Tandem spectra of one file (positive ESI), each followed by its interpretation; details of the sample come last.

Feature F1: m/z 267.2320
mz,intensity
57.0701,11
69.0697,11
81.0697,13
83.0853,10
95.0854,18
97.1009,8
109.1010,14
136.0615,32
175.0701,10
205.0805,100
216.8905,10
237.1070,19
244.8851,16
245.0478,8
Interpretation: Ion formula C17H31O2+; adduct and structure open. Some main peaks are unassigned, so the spectrum may be mixed. Observed at 1.5 min.

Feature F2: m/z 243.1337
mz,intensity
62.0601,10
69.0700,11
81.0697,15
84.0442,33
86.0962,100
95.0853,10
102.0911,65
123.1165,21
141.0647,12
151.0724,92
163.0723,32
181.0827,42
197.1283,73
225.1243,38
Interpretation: Precursor loses H2O to 225.1243, CH2O2 to 197.1283. Assigned ions: 197.1283 C10H17N2O2+, 86.0962 C5H12N+. Ion C11H19N2O4+, likely [M+H]+ of C11H18N2O4; structure open. Likely class: Carboxylic acids and derivatives. Observed at 2.0 min.

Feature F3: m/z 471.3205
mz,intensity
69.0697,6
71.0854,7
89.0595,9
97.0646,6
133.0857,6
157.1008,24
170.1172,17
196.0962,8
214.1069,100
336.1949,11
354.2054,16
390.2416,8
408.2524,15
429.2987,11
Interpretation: Candidate ion formulas, none certain: C28H43N2O4+ (score 0.68, explains 88%). Assuming C28H43N2O4+: fragment formulas: 214.1069 C10H16NO4+, 170.1172 C9H16NO2+, 157.1008 C12H13+. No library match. Observed at 6.9 min.

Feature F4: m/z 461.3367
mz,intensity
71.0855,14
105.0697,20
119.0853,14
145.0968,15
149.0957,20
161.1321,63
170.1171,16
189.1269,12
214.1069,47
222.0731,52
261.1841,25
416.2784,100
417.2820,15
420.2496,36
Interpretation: Precursor loses C2H7N to 416.2784. Tentative composition C27H45N2O4+. Observed at 7.0 min.

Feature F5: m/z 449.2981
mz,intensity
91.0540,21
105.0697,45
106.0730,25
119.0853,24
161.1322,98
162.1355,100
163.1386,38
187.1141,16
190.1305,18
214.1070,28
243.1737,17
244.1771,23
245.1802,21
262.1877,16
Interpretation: Low-mass fragments fit 161.1322 C12H17+, 119.0853 C9H11+, 105.0697 C8H9+, 91.0540 C7H7+. Commonly read as 91.0540 (benzyl or tropylium), though other structures fit. No formula scored well. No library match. Observed at 7.7 min.

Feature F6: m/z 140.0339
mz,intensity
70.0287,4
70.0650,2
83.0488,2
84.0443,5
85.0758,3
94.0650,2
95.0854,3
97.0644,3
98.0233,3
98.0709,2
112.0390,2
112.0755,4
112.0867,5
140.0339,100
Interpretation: Precursor loses CO to 112.0390, C2H2O to 98.0233. Ion C6H6NO3+, likely [M+H]+ of C6H5NO3; structure open. Observed at 8.3 min.

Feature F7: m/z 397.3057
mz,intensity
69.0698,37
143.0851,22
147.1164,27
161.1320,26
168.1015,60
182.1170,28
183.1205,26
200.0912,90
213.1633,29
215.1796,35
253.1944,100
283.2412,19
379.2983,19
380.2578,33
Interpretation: Candidate ion formulas, none certain: C22H41N2O4+ (score 0.87, explains 86%). If right, neutral C22H40N2O4, [M+H]+. Assuming C22H41N2O4+: peaks explained: 253.1944 C19H25+, 200.0912 C9H14NO4+, 168.1015 C9H14NO2+. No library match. Observed at 8.4 min.

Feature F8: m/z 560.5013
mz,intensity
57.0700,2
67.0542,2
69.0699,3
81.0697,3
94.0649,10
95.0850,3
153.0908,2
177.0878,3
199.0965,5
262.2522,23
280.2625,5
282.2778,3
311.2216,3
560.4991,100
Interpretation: Assigned ions: 280.2625 C18H34NO+, 262.2522 C18H32N+, 95.0850 C7H11+, 94.0649 C6H8N+. Ion C36H66NO3+, likely [M+H]+ of C36H65NO3; structure open. Observed at 9.0 min.

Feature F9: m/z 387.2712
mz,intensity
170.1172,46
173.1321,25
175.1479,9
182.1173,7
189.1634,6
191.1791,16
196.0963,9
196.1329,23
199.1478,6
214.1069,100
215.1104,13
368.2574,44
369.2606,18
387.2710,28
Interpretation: Ion C24H36NO3+, likely [M+H]+ of C24H35NO3; structure open. What was isolated is the M+1 isotope of that ion. Observed at 9.5 min.

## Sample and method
Organism: Alternaria
Acquired on: Q Exactive
Material: fungal culture extract
Method: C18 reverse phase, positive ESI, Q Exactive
Time: 3 weeks
Extract: ethyl acetate
Project: Chemical and Genetic Fungal Diversity
Keywords: LCMS, ALTERNARIA
MassIVE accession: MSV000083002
